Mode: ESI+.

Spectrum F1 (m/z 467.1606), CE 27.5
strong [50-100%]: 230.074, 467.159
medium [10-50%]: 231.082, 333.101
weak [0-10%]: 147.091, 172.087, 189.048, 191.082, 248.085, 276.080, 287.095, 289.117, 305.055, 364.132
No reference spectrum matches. Formula: undetermined. Low-mass fragments fit 172.087 C10H10N3+, 147.091 C9H11N2+.

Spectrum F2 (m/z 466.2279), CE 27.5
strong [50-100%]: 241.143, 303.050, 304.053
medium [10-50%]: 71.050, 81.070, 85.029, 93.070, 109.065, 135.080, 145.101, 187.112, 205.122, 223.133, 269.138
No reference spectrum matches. Formula: undetermined. Low-mass fragments fit 145.101 C11H13+, 135.080 C9H11O+, 109.065 C7H9O+, 93.070 C7H9+, 85.029 C4H5O2+, 81.070 C6H9+, 71.050 C4H7O+.

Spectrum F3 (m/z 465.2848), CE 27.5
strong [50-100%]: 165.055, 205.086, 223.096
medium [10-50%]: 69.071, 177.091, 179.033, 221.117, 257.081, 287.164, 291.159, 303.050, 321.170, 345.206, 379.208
C26H41O7+; most likely C26H40O7 as [M+H]+. No structure assigned.
Peaks:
  345.206: C21H29O4+
  321.170: C18H25O5+
  291.159: C17H23O4+
  287.164: C18H23O3+
  223.096: C12H15O4+
  221.117: C13H17O3+
  205.086: C12H13O3+
  179.033: C9H7O4+
  177.091: C11H13O2+
  165.055: C9H9O3+
  69.071: C5H9+

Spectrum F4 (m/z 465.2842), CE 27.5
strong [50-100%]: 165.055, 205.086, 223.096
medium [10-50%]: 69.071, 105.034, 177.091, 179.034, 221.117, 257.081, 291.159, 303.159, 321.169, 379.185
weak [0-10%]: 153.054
C26H41O7+; most likely C26H40O7 as [M+H]+. No structure assigned.
Peaks:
  321.169: C18H25O5+
  303.159: C18H23O4+
  291.159: C17H23O4+
  223.096: C12H15O4+
  221.117: C13H17O3+
  205.086: C12H13O3+
  179.034: C9H7O4+
  177.091: C11H13O2+
  165.055: C9H9O3+
  153.054: C8H9O3+
  105.034: C7H5O+
  69.071: C5H9+

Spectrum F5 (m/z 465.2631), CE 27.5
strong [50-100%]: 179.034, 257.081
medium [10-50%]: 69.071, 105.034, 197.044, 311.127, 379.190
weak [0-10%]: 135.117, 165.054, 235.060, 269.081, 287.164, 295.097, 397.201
C29H37O5+; most likely C29H36O5 as [M+H]+. No structure assigned.
Peaks:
  397.201: C24H29O5+
  379.190: C24H27O4+
  311.127: C19H19O4+
  295.097: C18H15O4+
  287.164: C18H23O3+
  269.081: C16H13O4+
  257.081: C15H13O4+
  235.060: C12H11O5+
  197.044: C9H9O5+
  179.034: C9H7O4+
  165.054: C9H9O3+
  135.117: C10H15+
  105.034: C7H5O+
  69.071: C5H9+

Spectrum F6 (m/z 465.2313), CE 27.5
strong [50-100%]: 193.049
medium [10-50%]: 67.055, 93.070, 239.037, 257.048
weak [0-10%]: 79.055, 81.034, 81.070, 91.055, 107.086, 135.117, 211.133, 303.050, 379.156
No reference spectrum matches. Tentative formulas, best first: C25H37O6S+ (92% of fragment height). Low-mass fragments fit 135.117 C10H15+, 107.086 C8H11+, 93.070 C7H9+, 91.055 C7H7+, 81.070 C6H9+, 81.034 C5H5O+, 79.055 C6H7+, 67.055 C5H7+.

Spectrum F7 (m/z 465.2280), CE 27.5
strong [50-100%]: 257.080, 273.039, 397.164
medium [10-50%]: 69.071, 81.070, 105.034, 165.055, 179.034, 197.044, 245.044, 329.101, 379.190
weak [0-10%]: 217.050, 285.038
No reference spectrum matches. Tentative formulas, best first: C28H33O6+ (92% of fragment height). Low-mass fragments fit 81.070 C6H9+, 69.071 C5H9+.

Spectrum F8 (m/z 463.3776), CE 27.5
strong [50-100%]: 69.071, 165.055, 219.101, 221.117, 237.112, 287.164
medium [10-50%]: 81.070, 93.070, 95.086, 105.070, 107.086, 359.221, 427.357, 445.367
C29H51O4+; most likely C29H50O4 as [M+H]+. No structure assigned.
Peaks:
  445.367: C29H49O3+
  427.357: C29H47O2+
  237.112: C13H17O4+
  221.117: C13H17O3+
  219.101: C13H15O3+
  165.055: C9H9O3+
  107.086: C8H11+
  105.070: C8H9+
  95.086: C7H11+
  93.070: C7H9+
  81.070: C6H9+
  69.071: C5H9+
Chance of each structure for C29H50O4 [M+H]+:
  CCC(CCC(C)C1CCC2C3COC(=O)C4CC(O)C(O)CC4(C)C3CCC12C)C(C)C (0.07)
  CC(=O)OC1CC2C3CCC(C(C)CCCC(C)C)C3(C)CCC2C2(C)CCC(O)CC12O (0.05)
  5alpha,6beta-dihydroxycholestan-3beta-yl acetate, CC(=O)OC1CCC2(C)C3CCC4(C)C(C(C)CCCC(C)C)CCC4C3CC(O)C2(O)C1 (0.04)
  other (0.84)

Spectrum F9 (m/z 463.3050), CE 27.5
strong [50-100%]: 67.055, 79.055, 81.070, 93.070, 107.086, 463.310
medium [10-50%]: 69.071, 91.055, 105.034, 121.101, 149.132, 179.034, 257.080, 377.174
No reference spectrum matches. Tentative formulas, best first: C27H43O6+ (82% of fragment height). Under C27H43O6+: peaks explained: 179.034 C9H7O4+, 149.132 C11H17+, 121.101 C9H13+, 107.086 C8H11+, 105.034 C7H5O+, 93.070 C7H9+, 91.055 C7H7+, 81.070 C6H9+, 79.055 C6H7+, 69.071 C5H9+, 67.055 C5H7+.

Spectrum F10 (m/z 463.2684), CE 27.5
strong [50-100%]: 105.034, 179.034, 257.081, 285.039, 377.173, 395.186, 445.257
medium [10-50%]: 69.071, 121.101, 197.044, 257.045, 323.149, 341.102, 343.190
Ion formula probably C26H39O7+.
Peaks:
  445.257: C26H37O6+
  343.190: C21H27O4+
  323.149: C17H23O6+
  197.044: C9H9O5+
  179.034: C9H7O4+
  121.101: C9H13+
  105.034: C7H5O+
  69.071: C5H9+

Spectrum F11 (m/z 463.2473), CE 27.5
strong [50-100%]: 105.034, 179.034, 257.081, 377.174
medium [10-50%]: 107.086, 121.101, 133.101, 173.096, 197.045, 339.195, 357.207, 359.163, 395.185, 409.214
Ion formula probably C29H35O5+.
Peaks:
  395.185: C24H27O5+
  377.174: C24H25O4+
  357.207: C22H29O4+
  339.195: C22H27O3+
  257.081: C15H13O4+
  197.045: C9H9O5+
  179.034: C9H7O4+
  173.096: C12H13O+
  133.101: C10H13+
  121.101: C9H13+
  107.086: C8H11+
  105.034: C7H5O+

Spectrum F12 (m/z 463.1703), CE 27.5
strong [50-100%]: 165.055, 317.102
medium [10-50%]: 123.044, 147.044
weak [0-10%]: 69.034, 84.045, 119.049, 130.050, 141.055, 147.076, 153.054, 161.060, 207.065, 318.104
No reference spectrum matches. Tentative formulas, best first: C22H27N2O9+ (97% of fragment height). The first would be C22H26N2O9 as [M+H]+. Under C22H27N2O9+: assigned ions: 317.102 C17H17O6+, 207.065 C11H11O4+, 165.055 C9H9O3+, 153.054 C8H9O3+, 147.076 C5H11N2O3+, 147.044 C9H7O2+, 141.055 C7H9O3+, 130.050 C5H8NO3+, 123.044 C7H7O2+, 69.034 C4H5O+.

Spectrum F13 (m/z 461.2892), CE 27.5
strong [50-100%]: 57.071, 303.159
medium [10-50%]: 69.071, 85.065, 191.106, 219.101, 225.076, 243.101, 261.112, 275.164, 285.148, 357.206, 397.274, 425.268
C27H41O6+; most likely C27H40O6 as [M+H]+. No structure assigned.
Peaks:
  425.268: C27H37O4+
  397.274: C26H37O3+
  357.206: C22H29O4+
  303.159: C18H23O4+
  285.148: C18H21O3+
  275.164: C17H23O3+
  261.112: C15H17O4+
  243.101: C15H15O3+
  225.076: C11H13O5+
  219.101: C13H15O3+
  191.106: C12H15O2+
  85.065: C5H9O+
  69.071: C5H9+
  57.071: C4H9+
Chance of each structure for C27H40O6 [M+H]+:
  C=C(C)C1CCC(C)(O)C1CC1=C2OC(C(C)(C)O)CC2(C)C(=O)C(C(=O)C(C)CC)=C1O (0.44)
  Hyperielliptone hb, CCC(C)C(=O)C1=C(O)C2(CC3C(CCC3(C)O)C(C)(O)C2)C(=O)C(C)(CC=C(C)C)C1=O (0.12)
  other (0.44)

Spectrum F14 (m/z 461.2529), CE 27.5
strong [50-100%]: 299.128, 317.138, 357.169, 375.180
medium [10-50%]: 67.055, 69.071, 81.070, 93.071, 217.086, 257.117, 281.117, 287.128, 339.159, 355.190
Ion formula probably C26H37O7+.
Peaks:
  375.180: C21H27O6+
  357.169: C21H25O5+
  355.190: C22H27O4+
  317.138: C18H21O5+
  299.128: C18H19O4+
  287.128: C17H19O4+
  257.117: C16H17O3+
  217.086: C13H13O3+
  93.071: C7H9+
  81.070: C6H9+
  69.071: C5H9+
  67.055: C5H7+

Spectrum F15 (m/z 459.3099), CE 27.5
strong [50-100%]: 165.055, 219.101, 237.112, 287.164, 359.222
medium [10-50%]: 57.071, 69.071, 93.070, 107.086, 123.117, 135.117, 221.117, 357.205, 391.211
C28H43O5+; most likely C28H42O5 as [M+H]+. No structure assigned.
Peaks:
  359.222: C22H31O4+
  357.205: C22H29O4+
  287.164: C18H23O3+
  237.112: C13H17O4+
  221.117: C13H17O3+
  219.101: C13H15O3+
  165.055: C9H9O3+
  135.117: C10H15+
  123.117: C9H15+
  107.086: C8H11+
  93.070: C7H9+
  69.071: C5H9+
  57.071: C4H9+
Chance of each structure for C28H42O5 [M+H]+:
  C=C(C)C1CCC(C)(OC)C1CC1=C(O)C(C)(CC=C(C)C)C(=O)C(C(=O)C(C)CC)=C1O (0.29)
  Petiolin L, CCC(C)C(=O)C1=C2OC(C(C)(O)CCC=C(C)C)CC2(CC=C(C)C)C(=O)C(C)(C)C1=O (0.06)
  other (0.65)

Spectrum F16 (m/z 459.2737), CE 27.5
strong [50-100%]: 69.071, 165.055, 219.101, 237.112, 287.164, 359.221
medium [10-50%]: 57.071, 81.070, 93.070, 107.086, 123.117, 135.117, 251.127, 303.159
Ion formula probably C27H39O6+.
Peaks:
  359.221: C22H31O4+
  303.159: C18H23O4+
  287.164: C18H23O3+
  251.127: C14H19O4+
  237.112: C13H17O4+
  219.101: C13H15O3+
  165.055: C9H9O3+
  135.117: C10H15+
  123.117: C9H15+
  107.086: C8H11+
  93.070: C7H9+
  81.070: C6H9+
  69.071: C5H9+
  57.071: C4H9+

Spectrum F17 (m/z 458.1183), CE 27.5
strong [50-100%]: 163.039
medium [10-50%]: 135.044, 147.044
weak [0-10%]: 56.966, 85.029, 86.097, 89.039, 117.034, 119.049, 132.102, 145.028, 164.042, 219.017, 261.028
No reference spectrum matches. Tentative formulas, best first: C21H20N3O9+ (86% of fragment height). Low-mass fragments fit 132.102 C6H14NO2+, 89.039 C7H5+, 86.097 C5H12N+, 85.029 C4H5O2+.

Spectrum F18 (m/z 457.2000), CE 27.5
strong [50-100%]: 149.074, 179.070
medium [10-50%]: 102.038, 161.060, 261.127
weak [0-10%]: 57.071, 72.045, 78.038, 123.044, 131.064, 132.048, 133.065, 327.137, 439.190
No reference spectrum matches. Tentative formulas, best first: C21H33N2O7S+ (97% of fragment height). The first would be C21H32N2O7S as [M+H]+. Under C21H33N2O7S+: fragment formulas: 439.190 C21H31N2O6S+, 327.137 C15H23N2O4S+, 179.070 C10H11O3+, 161.060 C10H9O2+, 149.074 C5H13N2OS+, 132.048 C5H10NOS+, 131.064 C5H11N2S+, 123.044 C7H7O2+, 102.038 C4H8NS+, 78.038 C2H8NS+, 72.045 C3H6NO+.

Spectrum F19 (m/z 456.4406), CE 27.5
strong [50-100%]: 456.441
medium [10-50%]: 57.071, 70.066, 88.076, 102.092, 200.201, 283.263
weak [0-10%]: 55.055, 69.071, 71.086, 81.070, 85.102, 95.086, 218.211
Ion formula probably C28H58NO3+.
Peaks:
  456.441: C28H58NO3+ precursor
  283.263: C18H35O2+
  218.211: C12H28NO2+
  200.201: C12H26NO+
  95.086: C7H11+
  85.102: C6H13+
  81.070: C6H9+
  71.086: C5H11+
  69.071: C5H9+
  57.071: C4H9+

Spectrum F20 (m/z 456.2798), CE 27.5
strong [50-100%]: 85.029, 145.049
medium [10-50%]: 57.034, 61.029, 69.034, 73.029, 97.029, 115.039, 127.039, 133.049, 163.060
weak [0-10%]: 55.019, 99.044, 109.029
[M+NH4]+ of C20H38O10; a weak lead is CCCCCCCCOC1OC(COC2OC(C)C(O)C(O)C2O)C(O)C(O)C1O or something close to it. Class: Fatty Acyls.
Peaks:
  163.060: C6H11O5+
  145.049: C6H9O4+
  133.049: C5H9O4+
  127.039: C6H7O3+
  115.039: C5H7O3+
  109.029: C6H5O2+
  99.044: C5H7O2+
  97.029: C5H5O2+
  85.029: C4H5O2+
  73.029: C3H5O2+
  69.034: C4H5O+
  61.029: C2H5O2+
  57.034: C3H5O+
  55.019: C3H3O+

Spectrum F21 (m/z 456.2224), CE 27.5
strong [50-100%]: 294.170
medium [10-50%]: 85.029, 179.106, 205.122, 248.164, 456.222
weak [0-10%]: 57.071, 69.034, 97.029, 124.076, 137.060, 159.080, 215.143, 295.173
Ion formula probably C22H34NO9+.
Peaks:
  456.222: C22H34NO9+ precursor
  294.170: C16H24NO4+
  248.164: C15H22NO2+
  215.143: C15H19O+
  205.122: C13H17O2+
  179.106: C11H15O2+
  159.080: C11H11O+
  124.076: C7H10NO+
  97.029: C5H5O2+
  85.029: C4H5O2+
  69.034: C4H5O+
  57.071: C4H9+

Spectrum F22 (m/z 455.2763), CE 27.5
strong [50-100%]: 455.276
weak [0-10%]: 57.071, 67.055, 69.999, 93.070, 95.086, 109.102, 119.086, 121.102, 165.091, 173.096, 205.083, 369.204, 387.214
Ion formula probably C26H40NaO5+.
Peaks:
  455.276: C26H40NaO5+ precursor
  387.214: C21H32NaO5+
  369.204: C21H30NaO4+
  205.083: C10H14NaO3+
  173.096: C12H13O+
  165.091: C10H13O2+
  121.102: C9H13+
  119.086: C9H11+
  109.102: C8H13+
  95.086: C7H11+
  93.070: C7H9+
  67.055: C5H7+
  57.071: C4H9+

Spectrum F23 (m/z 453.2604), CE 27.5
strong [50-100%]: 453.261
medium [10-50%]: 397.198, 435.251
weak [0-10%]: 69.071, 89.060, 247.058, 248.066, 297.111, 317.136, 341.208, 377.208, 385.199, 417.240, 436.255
Ion formula probably C26H38NaO5+.
Peaks:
  453.261: C26H38NaO5+ precursor
  435.251: C26H36NaO4+
  397.198: C22H30NaO5+
  385.199: C21H30NaO5+
  377.208: C23H30NaO3+
  341.208: C20H30NaO3+
  317.136: C16H22NaO5+
  297.111: C16H18NaO4+
  248.066: C11H13NaO5+•
  247.058: C11H12NaO5+
  69.071: C5H9+

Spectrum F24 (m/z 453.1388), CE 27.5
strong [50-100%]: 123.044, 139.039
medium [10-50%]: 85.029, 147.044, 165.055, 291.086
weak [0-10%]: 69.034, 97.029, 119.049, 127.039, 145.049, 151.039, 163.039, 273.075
[M+H]+ of C21H24O11; a weak lead is Catechin 7-O-glucopyranoside, OCC1OC(Oc2cc(O)c3c(c2)OC(c2ccc(O)c(O)c2)C(O)C3)C(O)C(O)C1O or something close to it. Class: Flavonoids.
Peaks:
  291.086: C15H15O6+
  273.075: C15H13O5+
  165.055: C9H9O3+
  163.039: C9H7O3+
  147.044: C9H7O2+
  139.039: C7H7O3+
  127.039: C6H7O3+
  123.044: C7H7O2+
  119.049: C8H7O+
  97.029: C5H5O2+
  85.029: C4H5O2+
  69.034: C4H5O+
Chance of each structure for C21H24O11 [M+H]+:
  Catechin 7-O-glucopyranoside, OCC1OC(Oc2cc(O)c3c(c2)OC(c2ccc(O)c(O)c2)C(O)C3)C(O)C(O)C1O (0.09)
  Catechin-5-O-glucoside, OCC1OC(Oc2cc(O)cc3c2CC(O)C(c2ccc(O)c(O)c2)O3)C(O)C(O)C1O (0.05)
  other (0.86)

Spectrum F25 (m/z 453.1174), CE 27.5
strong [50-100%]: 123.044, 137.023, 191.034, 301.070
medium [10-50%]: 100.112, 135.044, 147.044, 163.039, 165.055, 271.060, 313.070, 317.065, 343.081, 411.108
Tentatively Cinchonain-Ib, O=C1CC(c2ccc(O)c(O)c2)c2c(cc(O)c3c2OC(c2ccc(O)c(O)c2)C(O)C3)O1 (C24H20O9, [M+H]+). Class: Flavonoids.
Peaks:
  411.108: C22H19O8+
  343.081: C18H15O7+
  317.065: C16H13O7+
  313.070: C17H13O6+
  301.070: C16H13O6+
  271.060: C15H11O5+
  191.034: C10H7O4+
  165.055: C9H9O3+
  163.039: C9H7O3+
  147.044: C9H7O2+
  137.023: C7H5O3+
  135.044: C8H7O2+
  123.044: C7H7O2+
Chance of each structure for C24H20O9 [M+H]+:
  Cinchonain-Ib, O=C1CC(c2ccc(O)c(O)c2)c2c(cc(O)c3c2OC(c2ccc(O)c(O)c2)C(O)C3)O1 (0.65)
  cinchonain Id, O=C1CC(c2ccc(O)c(O)c2)c2c(O)cc3c(c2O1)CC(O)C(c1ccc(O)c(O)c1)O3 (0.05)
  O=C1CC(c2ccc(O)c(O)c2)c2c(cc3c(c2O)CC(O)C(c2ccc(O)c(O)c2)O3)O1 (0.04)
  other (0.26)

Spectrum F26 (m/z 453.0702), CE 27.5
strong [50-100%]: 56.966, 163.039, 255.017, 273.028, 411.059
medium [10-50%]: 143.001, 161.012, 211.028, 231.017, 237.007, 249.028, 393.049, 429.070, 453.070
Likely calcium adduct ion: CaC18H21O11+.

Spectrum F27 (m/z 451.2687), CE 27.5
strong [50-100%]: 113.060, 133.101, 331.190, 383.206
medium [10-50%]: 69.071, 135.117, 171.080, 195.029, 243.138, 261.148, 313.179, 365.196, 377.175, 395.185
Ion formula probably C25H39O7+.
Peaks:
  383.206: C20H31O7+
  365.196: C20H29O6+
  331.190: C20H27O4+
  261.148: C16H21O3+
  243.138: C16H19O2+
  195.029: C9H7O5+
  171.080: C12H11O+
  135.117: C10H15+
  133.101: C10H13+
  113.060: C6H9O2+
  69.071: C5H9+

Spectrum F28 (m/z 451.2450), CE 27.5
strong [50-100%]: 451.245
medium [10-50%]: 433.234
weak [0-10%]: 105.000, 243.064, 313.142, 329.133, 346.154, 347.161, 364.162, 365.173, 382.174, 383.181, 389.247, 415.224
Ion formula probably C26H36NaO5+.
Peaks:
  451.245: C26H36NaO5+ precursor
  433.234: C26H34NaO4+
  382.174: C21H27NaO5+•
  365.173: C21H26NaO4+
  347.161: C21H24NaO3+
  313.142: C17H22NaO4+
  243.064: C12H12NaO4+

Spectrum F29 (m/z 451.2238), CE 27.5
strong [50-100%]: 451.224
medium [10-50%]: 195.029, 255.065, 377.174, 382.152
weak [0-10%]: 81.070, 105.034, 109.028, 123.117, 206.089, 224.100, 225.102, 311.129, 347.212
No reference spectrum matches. Formula: undetermined. Low-mass fragments fit 123.117 C9H15+, 109.028 C6H5O2+, 81.070 C6H9+.

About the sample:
Source given for the study: Hypericum longistylum
Instrument: Q Exactive
Project: Reference metabolome of Hypericum longistylum, several tissues, redundant spectra removed
